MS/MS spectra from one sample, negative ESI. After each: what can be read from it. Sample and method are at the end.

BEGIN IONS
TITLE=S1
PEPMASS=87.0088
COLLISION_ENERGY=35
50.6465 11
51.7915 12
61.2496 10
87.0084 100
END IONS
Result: The ion is C3H3O3-. A better scan would help confirm this. Retention time: 115 s.

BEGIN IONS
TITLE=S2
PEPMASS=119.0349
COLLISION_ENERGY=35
59.0135 100 C2H3O2- (C2H4O2 lost)
END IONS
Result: The ion is C4H7O4-. (p = 1.00) The spectrum may be mixed. Retention time: 124 s.

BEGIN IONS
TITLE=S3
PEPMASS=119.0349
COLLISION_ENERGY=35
59.0136 100 C2H3O2- (C2H4O2 lost)
END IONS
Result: The ion is C4H7O4-. (p = 1.00) The spectrum may be mixed. Retention time: 110 s.

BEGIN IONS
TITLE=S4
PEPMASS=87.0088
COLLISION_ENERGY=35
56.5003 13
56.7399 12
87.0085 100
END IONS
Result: The ion is C3H3O3-. A better scan would help confirm this. Retention time: 110 s.

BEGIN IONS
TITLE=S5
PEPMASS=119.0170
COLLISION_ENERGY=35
59.0135 100 C2H3O2- (C2H4S lost)
END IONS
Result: C4H7O2S-; most likely C4H8O2S as [M-H]-. No structure assigned. (p = 0.89) The spectrum may be mixed. Retention time: 112 s.
Possible structures for C4H8O2S [M-H]- (probability): 0.21 3-(Methylthio)propionic acid, CSCCC(=O)O; 0.03 2-sulfanylethyl acetate, CC(=O)OCCS; 0.76 none of these

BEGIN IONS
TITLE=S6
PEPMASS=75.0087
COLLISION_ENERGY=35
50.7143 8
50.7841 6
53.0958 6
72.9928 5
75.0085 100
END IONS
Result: The ion is C2H3O3-. A better scan would help confirm this. Retention time: 124 s.

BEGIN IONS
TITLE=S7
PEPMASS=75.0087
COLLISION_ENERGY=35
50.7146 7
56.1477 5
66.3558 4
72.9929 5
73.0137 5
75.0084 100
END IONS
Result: C2H3O3-; most likely C2H4O3 as [M-H]-. No structure assigned. Retention time: 120 s.

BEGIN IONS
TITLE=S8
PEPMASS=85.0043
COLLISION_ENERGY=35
50.7144 2
57.6890 1
57.9932 8 CNO2- (HCN lost)
62.6621 1
63.2470 1
68.0014 1 C2N2O-•
69.4759 1
72.1078 1
85.0041 100 C2HN2O2- precursor
END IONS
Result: C2HN2O2-; most likely C2H2N2O2 as [M-H]-. No structure assigned. (p = 0.99). Retention time: 126 s.
Possible structures for C2H2N2O2 [M-H]- (probability): 0.50 1-cyano-N-hydroxyformamide, N#CC(=O)NO; 0.07 Furoxan, [O-][n+]1ccno1; 0.43 none of these

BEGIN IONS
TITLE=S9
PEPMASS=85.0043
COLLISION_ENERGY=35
50.7144 2
52.3563 1
57.9931 8 CNO2- (HCN lost)
62.4023 1
69.1455 1
82.8189 1
85.0041 100 C2HN2O2- precursor
END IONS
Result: C2HN2O2-; most likely C2H2N2O2 as [M-H]-. No structure assigned. A better scan would help confirm this. (p = 0.86). Retention time: 117 s.
Possible structures for C2H2N2O2 [M-H]- (probability): 0.22 1-cyano-N-hydroxyformamide, N#CC(=O)NO; 0.78 none of these

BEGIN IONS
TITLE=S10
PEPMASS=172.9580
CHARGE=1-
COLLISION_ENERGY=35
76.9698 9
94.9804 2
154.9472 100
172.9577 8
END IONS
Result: Reads as inorganic or metal-containing ion. (p = 0.80). Retention time: 129 s.

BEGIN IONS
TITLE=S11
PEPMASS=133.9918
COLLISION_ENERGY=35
65.0142 3
79.9571 14
80.9649 100 HO3S- (C3H3N lost)
92.0252 12
107.0361 39
133.9914 15 C3H4NO3S- precursor
END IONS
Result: Tentatively 2-cyanoethanesulfonic acid, N#CCCS(=O)(=O)O (C3H5NO3S, [M-H]-). This spectrum alone may not be enough to confirm it. (p = 0.53) The spectrum may be mixed. Retention time: 111 s.
Possible structures for C3H5NO3S [M-H]- (probability): 0.53 2-cyanoethanesulfonic acid, N#CCCS(=O)(=O)O; 0.47 none of these

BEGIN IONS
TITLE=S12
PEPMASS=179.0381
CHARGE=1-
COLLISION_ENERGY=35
59.0136 100 C2H3O2-
61.9880 3
111.9373 14
116.9343 2
135.0450 3
137.9402 10
154.9470 2
END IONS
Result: Ion formula probably C6H11O4S-. This ion alone may not settle the call. (p = 0.51). Retention time: 123 s.

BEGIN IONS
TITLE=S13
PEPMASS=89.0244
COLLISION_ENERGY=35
59.0136 24 C2H3O2- (CH2O lost)
59.5842 5
71.3083 5
76.2131 5
80.9220 6
89.0242 100 C3H5O3- precursor
END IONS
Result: C3H5O3-; most likely C3H6O3 as [M-H]-. No structure assigned. A better scan would help confirm this. (p = 0.81). Retention time: 111 s.
Possible structures for C3H6O3 [M-H]- (probability): 0.32 3-hydroxypropionic acid, O=C(O)CCO; 0.09 3-(hydroxymethyl)oxiran-2-ol, OCC1OC1O; 0.09 Methoxyacetic acid, COCC(=O)O; 0.50 none of these

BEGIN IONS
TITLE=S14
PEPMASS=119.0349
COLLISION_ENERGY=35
59.0136 100 C2H3O2- (C2H4O2 lost)
END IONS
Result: The ion is C4H7O4-. (p = 1.00) The spectrum may be mixed. Retention time: 119 s.

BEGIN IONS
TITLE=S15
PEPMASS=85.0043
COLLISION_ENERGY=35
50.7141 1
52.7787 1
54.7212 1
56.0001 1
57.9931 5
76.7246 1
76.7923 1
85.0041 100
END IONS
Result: The ion is C2HN2O2-. A better scan would help confirm this. Retention time: 121 s.

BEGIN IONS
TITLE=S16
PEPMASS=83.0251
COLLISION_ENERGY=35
61.2951 1
64.0822 1
67.5755 2
68.0013 29 C2N2O-•
69.3798 2
79.1859 2
83.0247 100 C3H3N2O- precursor
END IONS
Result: C3H3N2O-; most likely C3H4N2O as [M-H]-. No structure assigned. A better scan would help confirm this. (p = 0.88). Retention time: 126 s.
Possible structures for C3H4N2O [M-H]- (probability): 0.21 1,3-Dihydroimidazol-2-one, O=c1[nH]cc[nH]1; 0.79 none of these

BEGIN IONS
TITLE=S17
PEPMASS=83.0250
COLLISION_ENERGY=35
62.5396 1
66.4455 1
67.5687 1
68.0013 27 C2N2O-•
80.6330 1
83.0248 100 C3H3N2O- precursor
END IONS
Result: C3H3N2O-; most likely C3H4N2O as [M-H]-. No structure assigned. A better scan would help confirm this. (p = 0.85). Retention time: 121 s.
Possible structures for C3H4N2O [M-H]- (probability): 0.10 1,3-Dihydroimidazol-2-one, O=c1[nH]cc[nH]1; 0.90 none of these

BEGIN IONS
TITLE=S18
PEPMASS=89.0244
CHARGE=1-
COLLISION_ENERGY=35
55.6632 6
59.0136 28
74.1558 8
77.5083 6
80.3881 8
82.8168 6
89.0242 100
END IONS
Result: The ion is C3H5O3-. A better scan would help confirm this. Retention time: 124 s.

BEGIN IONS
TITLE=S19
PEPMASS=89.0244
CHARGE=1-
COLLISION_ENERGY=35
59.0135 30 C2H3O2- (CH2O lost)
66.9798 8
71.0138 7 C3H3O2- (H2O lost)
89.0242 100 C3H5O3- precursor
END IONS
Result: C3H5O3-; most likely C3H6O3 as [M-H]-. No structure assigned. (p = 0.89). Retention time: 117 s.
Possible structures for C3H6O3 [M-H]- (probability): 0.25 2-methyloxirane-2,3-diol, CC1(O)OC1O; 0.11 Dihydroxyacetone, O=C(CO)CO; 0.11 cyclopropane-1,1,2-triol, OC1CC1(O)O; 0.07 Methoxyacetic acid, COCC(=O)O; 0.46 none of these

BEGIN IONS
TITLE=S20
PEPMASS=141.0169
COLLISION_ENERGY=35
59.0135 100 C2H3O2- (C2H3NaO2 lost)
END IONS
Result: C4H6NaO4-; most likely C4H8O4 as [M+Na-2H]-. No structure assigned. This ion alone may not settle the call. (p = 0.83). Retention time: 123 s.

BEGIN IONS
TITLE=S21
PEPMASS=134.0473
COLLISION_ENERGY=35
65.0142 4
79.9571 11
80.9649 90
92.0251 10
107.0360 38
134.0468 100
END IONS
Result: The ion is C5H4N5-. Retention time: 113 s.

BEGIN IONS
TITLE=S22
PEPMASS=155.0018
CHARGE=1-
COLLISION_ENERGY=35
59.0135 100 C2H3O2- (CH4O3S lost)
END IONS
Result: Ion formula probably C3H7O5S-. This spectrum alone may not be enough to confirm it. (p = 0.84). Retention time: 117 s.
Possible structures for C3H8O5S [M-H]- (probability): 0.45 LLQ, O=S(=O)(O)CC(O)CO; 0.03 2,2-dihydroxypropane-1-sulfonic acid, CC(O)(O)CS(=O)(=O)O; 0.52 none of these

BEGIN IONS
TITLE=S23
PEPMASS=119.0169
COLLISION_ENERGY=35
59.0135 100 C2H3O2- (C2H4S lost)
END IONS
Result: C4H7O2S-; most likely C4H8O2S as [M-H]-. No structure assigned. (p = 0.89) The spectrum may be mixed. Retention time: 118 s.
Possible structures for C4H8O2S [M-H]- (probability): 0.21 3-(Methylthio)propionic acid, CSCCC(=O)O; 0.03 2-sulfanylethyl acetate, CC(=O)OCCS; 0.76 none of these

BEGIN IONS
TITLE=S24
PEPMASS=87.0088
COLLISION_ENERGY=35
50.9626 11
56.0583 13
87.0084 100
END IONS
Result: The ion is C3H3O3-. A better scan would help confirm this. Retention time: 121 s.

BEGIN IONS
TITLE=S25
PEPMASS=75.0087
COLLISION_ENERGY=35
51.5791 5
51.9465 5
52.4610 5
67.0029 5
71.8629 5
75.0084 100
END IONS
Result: The ion is C2H3O3-. A better scan would help confirm this. Retention time: 114 s.

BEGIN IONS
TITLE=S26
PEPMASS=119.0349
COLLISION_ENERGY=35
59.0135 100 C2H3O2- (C2H4O2 lost)
END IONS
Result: The ion is C4H7O4-. (p = 1.00) The spectrum may be mixed. Retention time: 115 s.

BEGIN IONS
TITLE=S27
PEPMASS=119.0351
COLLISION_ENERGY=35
59.0136 100 C2H3O2- (C2H4O2 lost)
END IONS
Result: The ion is C4H7O4-. (p = 1.00) The spectrum may be mixed. Retention time: 129 s.

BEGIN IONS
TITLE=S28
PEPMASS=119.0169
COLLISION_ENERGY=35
59.0135 100 C2H3O2- (C2H4S lost)
END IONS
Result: C4H7O2S-; most likely C4H8O2S as [M-H]-. No structure assigned. (p = 0.89) The spectrum may be mixed. Retention time: 127 s.
Possible structures for C4H8O2S [M-H]- (probability): 0.21 3-(Methylthio)propionic acid, CSCCC(=O)O; 0.03 2-sulfanylethyl acetate, CC(=O)OCCS; 0.76 none of these

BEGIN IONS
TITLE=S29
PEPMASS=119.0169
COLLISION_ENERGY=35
59.0135 100 C2H3O2- (C2H4S lost)
END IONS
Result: C4H7O2S-; most likely C4H8O2S as [M-H]-. No structure assigned. (p = 0.89). Retention time: 122 s.
Possible structures for C4H8O2S [M-H]- (probability): 0.21 3-(Methylthio)propionic acid, CSCCC(=O)O; 0.03 2-sulfanylethyl acetate, CC(=O)OCCS; 0.76 none of these

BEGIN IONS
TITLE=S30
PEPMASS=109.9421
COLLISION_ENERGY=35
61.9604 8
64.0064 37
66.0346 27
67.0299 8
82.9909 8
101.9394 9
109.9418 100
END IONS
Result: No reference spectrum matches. No formula scored well. Retention time: 115 s.

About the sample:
Sample origin: Homo sapiens
Instrument: Thermo Orbitrap Fusion Lumos Tribrid
Study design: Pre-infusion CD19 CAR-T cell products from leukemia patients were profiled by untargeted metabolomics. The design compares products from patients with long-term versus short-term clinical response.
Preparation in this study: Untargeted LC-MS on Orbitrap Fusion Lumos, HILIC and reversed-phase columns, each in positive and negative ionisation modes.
Clinical group: leukemia
Method: HILIC negative mode
Material: pre-infusion CD19 CAR-T cells
Sample: outcome: Long term responders
Study: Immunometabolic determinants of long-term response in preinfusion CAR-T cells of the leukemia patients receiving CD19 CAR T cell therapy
